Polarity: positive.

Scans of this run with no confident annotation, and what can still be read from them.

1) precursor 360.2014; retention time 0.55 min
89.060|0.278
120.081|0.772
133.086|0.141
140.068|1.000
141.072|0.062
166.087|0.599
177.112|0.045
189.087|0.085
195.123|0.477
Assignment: Low-mass fragments fit 166.087 C9H12NO2+, 133.086 C6H13O3+, 120.081 C8H10N+, 89.060 C4H9O2+. Commonly read as 120.081 (phenylalanine immonium), 89.060 (polyethylene glycol unit), though other structures fit.

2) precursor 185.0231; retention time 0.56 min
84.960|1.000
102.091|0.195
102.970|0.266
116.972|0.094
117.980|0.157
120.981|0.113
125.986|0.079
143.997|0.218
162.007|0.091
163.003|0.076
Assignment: Likely inorganic or metal-containing ion. Confidence 0.80.

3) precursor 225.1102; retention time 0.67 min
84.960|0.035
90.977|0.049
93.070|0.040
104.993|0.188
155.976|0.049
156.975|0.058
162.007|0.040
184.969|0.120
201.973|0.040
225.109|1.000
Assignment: Low-mass fragments fit 93.070 C7H9+.

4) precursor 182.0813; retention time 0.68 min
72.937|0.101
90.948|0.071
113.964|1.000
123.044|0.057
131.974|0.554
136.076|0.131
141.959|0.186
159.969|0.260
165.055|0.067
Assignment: Composition C9H12NO3+; not identified further. Some main peaks are unassigned, so the spectrum may be mixed.

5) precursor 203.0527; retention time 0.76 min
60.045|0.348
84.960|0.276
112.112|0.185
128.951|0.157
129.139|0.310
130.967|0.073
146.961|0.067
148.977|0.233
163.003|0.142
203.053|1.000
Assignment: Reads as calcium adduct ion (CaC6H15N2OS+). Confidence 0.51.

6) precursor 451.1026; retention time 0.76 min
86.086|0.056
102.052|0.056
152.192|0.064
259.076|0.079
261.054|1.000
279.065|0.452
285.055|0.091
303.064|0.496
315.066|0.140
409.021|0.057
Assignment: Unassigned.

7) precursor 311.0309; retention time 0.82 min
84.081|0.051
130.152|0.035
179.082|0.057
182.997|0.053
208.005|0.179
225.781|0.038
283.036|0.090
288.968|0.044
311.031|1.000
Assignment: Mass differences fit CO to 283.036. Low-mass fragments fit 84.081 C5H10N+. Commonly read as 84.081 (lysine or pipecolate immonium), though other structures fit.

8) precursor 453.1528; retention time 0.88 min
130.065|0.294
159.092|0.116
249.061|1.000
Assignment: Low-mass fragments fit 159.092 C10H11N2+, 130.065 C9H8N+. Commonly read as 130.065 (indole methylene), though other structures fit.
